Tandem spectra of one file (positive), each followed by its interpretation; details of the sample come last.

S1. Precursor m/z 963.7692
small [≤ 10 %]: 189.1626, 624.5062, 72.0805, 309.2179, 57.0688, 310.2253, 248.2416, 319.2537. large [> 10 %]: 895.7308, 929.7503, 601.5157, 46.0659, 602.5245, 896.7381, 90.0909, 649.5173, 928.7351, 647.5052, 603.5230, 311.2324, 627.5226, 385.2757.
Mass differences fit H2O + NH3 to 928.7351. Small ions: 90.0909 C4H12NO+, 72.0805 C4H10N+, 57.0688 C4H9+, 46.0659 C2H8N+.

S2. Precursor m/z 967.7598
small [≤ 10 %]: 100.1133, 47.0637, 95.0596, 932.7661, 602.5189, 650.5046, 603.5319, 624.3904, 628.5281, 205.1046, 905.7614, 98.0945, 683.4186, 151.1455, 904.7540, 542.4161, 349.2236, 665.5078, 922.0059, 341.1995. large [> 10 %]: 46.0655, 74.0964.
Small ions: 74.0964 C4H12N+, 46.0655 C2H8N+.

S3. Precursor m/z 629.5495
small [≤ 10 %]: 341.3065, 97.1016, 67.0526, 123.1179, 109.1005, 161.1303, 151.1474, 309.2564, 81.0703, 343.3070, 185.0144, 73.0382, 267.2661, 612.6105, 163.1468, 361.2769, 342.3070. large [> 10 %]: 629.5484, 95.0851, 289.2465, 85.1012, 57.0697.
Small ions: 97.1016 C7H13+, 95.0851 C7H11+, 85.1012 C6H13+, 81.0703 C6H9+, 73.0382 C2H5N2O+, 57.0697 C4H9+.

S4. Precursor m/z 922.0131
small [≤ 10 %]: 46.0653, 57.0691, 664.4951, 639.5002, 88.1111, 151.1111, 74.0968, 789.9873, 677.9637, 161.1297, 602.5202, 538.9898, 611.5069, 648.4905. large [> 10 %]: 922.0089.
Small ions: 88.1111 C5H14N+, 74.0968 C4H12N+, 57.0691 C4H9+, 46.0653 C2H8N+.

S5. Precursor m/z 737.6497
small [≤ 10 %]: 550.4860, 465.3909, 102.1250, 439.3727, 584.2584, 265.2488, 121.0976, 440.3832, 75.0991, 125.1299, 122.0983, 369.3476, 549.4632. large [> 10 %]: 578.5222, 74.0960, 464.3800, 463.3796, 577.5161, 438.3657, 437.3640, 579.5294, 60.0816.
Small ions: 74.0960 C4H12N+, 60.0816 C3H10N+.

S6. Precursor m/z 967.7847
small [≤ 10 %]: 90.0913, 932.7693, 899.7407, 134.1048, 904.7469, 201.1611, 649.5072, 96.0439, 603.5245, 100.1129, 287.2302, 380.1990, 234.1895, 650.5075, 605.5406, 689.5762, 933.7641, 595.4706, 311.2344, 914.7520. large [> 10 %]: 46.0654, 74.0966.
Small ions: 90.0913 C4H12NO+, 74.0966 C4H12N+, 46.0654 C2H8N+.

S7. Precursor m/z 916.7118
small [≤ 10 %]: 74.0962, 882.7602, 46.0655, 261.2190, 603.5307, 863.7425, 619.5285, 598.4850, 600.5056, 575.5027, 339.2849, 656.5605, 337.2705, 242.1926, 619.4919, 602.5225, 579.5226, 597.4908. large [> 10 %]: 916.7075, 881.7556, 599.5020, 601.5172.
Small ions: 74.0962 C4H12N+, 46.0655 C2H8N+.

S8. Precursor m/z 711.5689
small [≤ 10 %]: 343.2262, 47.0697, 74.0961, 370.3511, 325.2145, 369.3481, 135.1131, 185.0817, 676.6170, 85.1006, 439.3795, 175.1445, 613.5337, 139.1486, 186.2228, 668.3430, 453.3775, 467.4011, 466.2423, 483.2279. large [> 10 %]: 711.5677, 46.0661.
Small ions: 74.0961 C4H12N+, 46.0661 C2H8N+.

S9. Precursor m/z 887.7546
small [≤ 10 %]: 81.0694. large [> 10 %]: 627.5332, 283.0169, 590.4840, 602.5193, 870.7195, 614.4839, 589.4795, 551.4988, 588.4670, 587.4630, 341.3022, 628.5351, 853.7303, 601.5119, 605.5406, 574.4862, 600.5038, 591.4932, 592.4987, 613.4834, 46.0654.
Small ions: 81.0694 C6H9+, 46.0654 C2H8N+.

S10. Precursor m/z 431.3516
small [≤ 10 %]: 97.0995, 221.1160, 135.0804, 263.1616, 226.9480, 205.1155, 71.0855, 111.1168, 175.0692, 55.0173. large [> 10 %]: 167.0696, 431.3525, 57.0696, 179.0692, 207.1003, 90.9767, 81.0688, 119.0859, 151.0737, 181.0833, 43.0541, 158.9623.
Best ion formula, uncertain: C28H47O3+. Estimated probability 0.68.
Assigned peaks: 43.0541 = C3H7+ | 55.0173 = C3H3O+ | 57.0696 = C4H9+ | 71.0855 = C5H11+ | 81.0688 = C6H9+ | 111.1168 = C8H15+ | 119.0859 = C9H11+ | 135.0804 = C9H11O+ | 167.0696 = C9H11O3+ | 179.0692 = C10H11O3+ | 207.1003 = C12H15O3+ | 221.1160 = C13H17O3+ | 263.1616 = C16H23O3+ | 431.3525 = precursor
Candidates for C28H46O3 [M+H]+, with the chance of each: 0.28 CC(=CCC1=C(O)C(C)=C(C)C(=O)C1=O)CCCC(C)CCCC(C)CCCC(C)C | 0.16 CC1=C(C)C2=C(CCC(C)(CCCC(C)CCCC(C)CCCC(C)C)O2)C(=O)C1=O | 0.04 COC1=C(CC=C(C)CCCC(C)CCCC(C)CCCC(C)C)C(=O)C(C)=CC1=O | 0.52 not listed

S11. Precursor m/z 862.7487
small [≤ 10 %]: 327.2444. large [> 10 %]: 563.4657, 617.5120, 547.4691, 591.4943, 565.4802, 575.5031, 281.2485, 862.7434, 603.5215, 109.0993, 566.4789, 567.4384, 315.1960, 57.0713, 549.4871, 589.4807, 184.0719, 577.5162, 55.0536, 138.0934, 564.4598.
Small ions: 55.0536 C4H7+.

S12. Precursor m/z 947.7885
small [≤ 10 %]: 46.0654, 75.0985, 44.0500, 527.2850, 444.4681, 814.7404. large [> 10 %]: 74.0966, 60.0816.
Small ions: 74.0966 C4H12N+, 60.0816 C3H10N+.

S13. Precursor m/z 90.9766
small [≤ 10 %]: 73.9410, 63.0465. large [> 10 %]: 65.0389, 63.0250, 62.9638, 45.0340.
Not annotated.

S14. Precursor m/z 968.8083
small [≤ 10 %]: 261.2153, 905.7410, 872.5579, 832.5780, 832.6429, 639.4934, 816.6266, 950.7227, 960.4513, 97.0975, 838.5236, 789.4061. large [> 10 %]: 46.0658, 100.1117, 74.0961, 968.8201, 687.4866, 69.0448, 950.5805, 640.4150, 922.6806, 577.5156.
Small ions: 100.1117 C6H14N+, 74.0961 C4H12N+, 69.0448 C3H5N2+, 46.0658 C2H8N+.

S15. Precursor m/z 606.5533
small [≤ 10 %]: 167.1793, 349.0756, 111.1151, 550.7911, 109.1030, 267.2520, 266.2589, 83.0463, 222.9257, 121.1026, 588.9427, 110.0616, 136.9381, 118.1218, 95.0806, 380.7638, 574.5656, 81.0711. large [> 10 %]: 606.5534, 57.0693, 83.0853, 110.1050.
Small ions: 167.1793 C12H23+, 118.1218 C6H16NO+, 83.0853 C6H11+, 57.0693 C4H9+.

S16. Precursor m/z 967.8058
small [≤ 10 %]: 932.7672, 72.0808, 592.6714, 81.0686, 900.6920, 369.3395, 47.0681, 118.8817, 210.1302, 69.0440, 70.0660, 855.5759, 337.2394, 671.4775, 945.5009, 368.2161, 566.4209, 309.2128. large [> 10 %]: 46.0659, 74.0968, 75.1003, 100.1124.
Small ions: 100.1124 C6H14N+, 74.0968 C4H12N+, 46.0659 C2H8N+.

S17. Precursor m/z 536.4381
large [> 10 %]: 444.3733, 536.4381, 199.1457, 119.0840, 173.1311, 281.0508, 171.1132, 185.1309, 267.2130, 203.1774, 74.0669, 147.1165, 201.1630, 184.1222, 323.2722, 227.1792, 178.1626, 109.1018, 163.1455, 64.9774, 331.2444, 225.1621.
Small ions: 147.1165 C11H15+, 109.1018 C8H13+.

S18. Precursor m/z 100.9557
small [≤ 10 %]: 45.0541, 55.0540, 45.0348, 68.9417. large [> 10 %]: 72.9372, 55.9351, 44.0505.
Likely inorganic or metal-containing ion. Estimated probability 0.80.

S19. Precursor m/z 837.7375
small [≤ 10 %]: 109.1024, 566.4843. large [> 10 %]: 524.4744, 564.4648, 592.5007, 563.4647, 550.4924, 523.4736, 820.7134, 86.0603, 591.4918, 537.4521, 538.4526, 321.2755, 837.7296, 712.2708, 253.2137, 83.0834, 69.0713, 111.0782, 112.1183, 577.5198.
Mass differences fit NH3 to 820.7134. Small ions: 86.0603 C4H8NO+.

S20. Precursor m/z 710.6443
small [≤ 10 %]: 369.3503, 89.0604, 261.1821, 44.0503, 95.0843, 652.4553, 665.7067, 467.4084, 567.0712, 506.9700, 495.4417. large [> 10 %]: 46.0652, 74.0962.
Small ions: 74.0962 C4H12N+, 46.0652 C2H8N+. Candidate ion formulas, none certain: C47H84NO3+ 0.74.

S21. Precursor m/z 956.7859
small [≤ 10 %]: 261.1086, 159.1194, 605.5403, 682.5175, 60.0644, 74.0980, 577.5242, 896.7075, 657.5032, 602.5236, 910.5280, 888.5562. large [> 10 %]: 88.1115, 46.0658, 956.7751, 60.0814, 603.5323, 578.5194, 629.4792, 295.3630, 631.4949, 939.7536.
Small ions: 88.1115 C5H14N+, 60.0814 C3H10N+, 46.0658 C2H8N+.

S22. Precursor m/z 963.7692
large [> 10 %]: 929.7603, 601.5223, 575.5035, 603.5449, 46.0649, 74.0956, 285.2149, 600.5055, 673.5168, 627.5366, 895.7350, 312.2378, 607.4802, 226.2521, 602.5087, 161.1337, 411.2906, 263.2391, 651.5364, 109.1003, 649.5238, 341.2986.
Small ions: 74.0956 C4H12N+, 46.0649 C2H8N+.

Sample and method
Organism or sample type: Homo sapiens
MS platform: 6545 Q-TOF LC/MS
Study: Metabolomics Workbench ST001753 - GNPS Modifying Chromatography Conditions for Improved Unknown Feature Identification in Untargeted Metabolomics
Keywords: GNPS
